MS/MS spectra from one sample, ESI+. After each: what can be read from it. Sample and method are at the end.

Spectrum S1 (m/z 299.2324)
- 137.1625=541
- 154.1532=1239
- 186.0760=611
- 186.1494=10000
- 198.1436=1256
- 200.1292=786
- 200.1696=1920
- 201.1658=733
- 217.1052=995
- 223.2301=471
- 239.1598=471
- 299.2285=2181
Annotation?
Formula candidates: C16H31N2O3+ 0.28. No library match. Observed at 4.0 min.

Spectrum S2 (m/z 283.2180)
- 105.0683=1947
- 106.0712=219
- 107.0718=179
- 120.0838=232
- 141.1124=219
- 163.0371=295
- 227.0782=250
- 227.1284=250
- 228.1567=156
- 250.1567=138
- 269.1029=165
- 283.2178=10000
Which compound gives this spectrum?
Formula candidates: C19H27N2+ 0.15. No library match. Observed at 4.2 min.

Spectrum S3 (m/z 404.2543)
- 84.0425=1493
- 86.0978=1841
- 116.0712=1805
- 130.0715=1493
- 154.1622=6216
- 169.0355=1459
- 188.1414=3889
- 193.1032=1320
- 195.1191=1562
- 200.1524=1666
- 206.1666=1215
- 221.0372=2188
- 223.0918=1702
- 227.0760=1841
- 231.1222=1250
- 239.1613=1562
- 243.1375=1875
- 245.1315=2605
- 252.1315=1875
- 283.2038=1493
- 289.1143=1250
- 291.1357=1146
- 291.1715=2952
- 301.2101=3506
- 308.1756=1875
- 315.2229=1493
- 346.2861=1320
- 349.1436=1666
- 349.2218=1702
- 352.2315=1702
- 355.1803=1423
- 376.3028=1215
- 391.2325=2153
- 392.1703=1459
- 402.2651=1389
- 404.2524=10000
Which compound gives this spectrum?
Small ions: 116.0712 C5H10NO2+, 86.0978 C5H12N+. Commonly read as 86.0978 (leucine or isoleucine immonium), though other structures fit. Formula: undetermined. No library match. Observed at 4.2 min.

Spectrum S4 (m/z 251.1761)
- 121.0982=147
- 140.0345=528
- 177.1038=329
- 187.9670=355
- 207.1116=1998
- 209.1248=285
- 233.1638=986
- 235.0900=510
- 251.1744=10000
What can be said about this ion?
Formula candidates: C14H23N2O2+ 0.67. Top candidate: [M+H]+ of C14H22N2O2. Under C14H23N2O2+: fragments: 233.1638 C14H21N2O+, 207.1116 C11H15N2O2+, 177.1038 C10H13N2O+, 121.0982 C4H13N2O2+. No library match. Observed at 4.3 min.

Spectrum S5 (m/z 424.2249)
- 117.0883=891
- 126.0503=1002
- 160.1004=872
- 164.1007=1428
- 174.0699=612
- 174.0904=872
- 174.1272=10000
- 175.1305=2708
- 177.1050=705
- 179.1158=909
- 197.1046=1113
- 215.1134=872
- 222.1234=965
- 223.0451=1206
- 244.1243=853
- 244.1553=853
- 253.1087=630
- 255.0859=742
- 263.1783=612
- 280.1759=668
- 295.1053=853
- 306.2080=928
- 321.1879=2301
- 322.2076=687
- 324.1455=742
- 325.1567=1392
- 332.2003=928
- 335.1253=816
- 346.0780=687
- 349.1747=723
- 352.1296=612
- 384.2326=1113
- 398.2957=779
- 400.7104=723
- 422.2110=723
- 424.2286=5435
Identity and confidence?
Formula candidates: C21H34N3O4S+ 0.09. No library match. Observed at 4.5 min.

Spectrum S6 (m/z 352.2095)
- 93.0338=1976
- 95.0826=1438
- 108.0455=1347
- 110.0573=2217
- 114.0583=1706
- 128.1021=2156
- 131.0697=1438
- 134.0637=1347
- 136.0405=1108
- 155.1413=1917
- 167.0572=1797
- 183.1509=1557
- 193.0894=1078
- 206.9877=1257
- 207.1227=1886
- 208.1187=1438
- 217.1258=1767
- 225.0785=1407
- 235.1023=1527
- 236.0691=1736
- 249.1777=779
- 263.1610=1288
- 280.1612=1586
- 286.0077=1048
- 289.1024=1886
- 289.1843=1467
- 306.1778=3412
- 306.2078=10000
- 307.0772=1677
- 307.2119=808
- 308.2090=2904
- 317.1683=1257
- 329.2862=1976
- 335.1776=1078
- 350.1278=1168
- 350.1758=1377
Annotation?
Ion formula probably C19H30NO5+. Observed at 4.5 min.

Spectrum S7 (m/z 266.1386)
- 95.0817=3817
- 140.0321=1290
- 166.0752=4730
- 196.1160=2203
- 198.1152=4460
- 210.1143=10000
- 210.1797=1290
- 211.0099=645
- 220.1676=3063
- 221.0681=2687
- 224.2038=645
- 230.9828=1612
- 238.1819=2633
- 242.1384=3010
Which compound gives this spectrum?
C12H21NNaO4+; most likely C12H21NO4 as [M+Na]+. No structure assigned. This ion alone may not settle the call. Observed at 4.5 min.
Assigned peaks: m/z 140.0321 C4H7NNaO3+ loss of C8H14O; m/z 210.1143 C11H16NO3+ loss of CH5NaO

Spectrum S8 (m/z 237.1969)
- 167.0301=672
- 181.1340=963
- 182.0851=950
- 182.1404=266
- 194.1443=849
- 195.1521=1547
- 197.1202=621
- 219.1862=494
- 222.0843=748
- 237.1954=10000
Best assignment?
Neutral losses: H2O to 219.1862, C3H6 to 195.1521, C4H8 to 181.1340. Formula: undetermined. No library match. Observed at 4.8 min.

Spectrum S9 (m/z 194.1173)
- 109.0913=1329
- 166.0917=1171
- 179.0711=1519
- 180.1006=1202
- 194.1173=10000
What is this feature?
Ion formula probably C11H16NO2+. Observed at 4.9 min.

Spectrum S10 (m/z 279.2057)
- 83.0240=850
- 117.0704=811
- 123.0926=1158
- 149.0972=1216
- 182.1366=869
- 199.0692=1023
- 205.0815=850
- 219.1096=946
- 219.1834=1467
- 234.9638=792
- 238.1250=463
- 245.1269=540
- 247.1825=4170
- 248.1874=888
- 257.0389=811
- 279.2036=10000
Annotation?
Neutral losses: C2H4O2 to 219.1834. Small ions: 123.0926 C7H11N2+, 83.0240 C3H3N2O+. Formula candidates: C16H27N2O2+ 0.41. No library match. Observed at 5.3 min.

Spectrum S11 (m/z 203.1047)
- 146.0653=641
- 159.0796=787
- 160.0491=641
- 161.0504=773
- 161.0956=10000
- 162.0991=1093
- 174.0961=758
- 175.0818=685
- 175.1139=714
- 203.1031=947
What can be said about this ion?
C13H15O2+; most likely C13H16O3 as [M+H-H2O]+. No structure assigned. This scan alone may not settle the call. Observed at 5.7 min.
Assigned peaks: m/z 159.0796 C11H11O+ loss of C2H4O; m/z 161.0956 C11H13O+ loss of C2H2O
Structure candidates for C13H14O2 [M+H]+, most likely first: CC(=O)c1ccc2c(c1)C=CC(C)(C)O2 (0.15); octadecanoyl-[ACP], C=C(C)C1Cc2cc(C(C)=O)ccc2O1 (0.04); none of these (0.81)

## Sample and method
Sample origin: Staphylococcus pasteuri
Mass spectrometer: maXis
Medium: Tryptic Soy Broth
Setting: healthy human skin isolate
Material: bacterial culture supernatant extract
Extract: methanol
Dataset: Staphylococcus healthy skin isolates
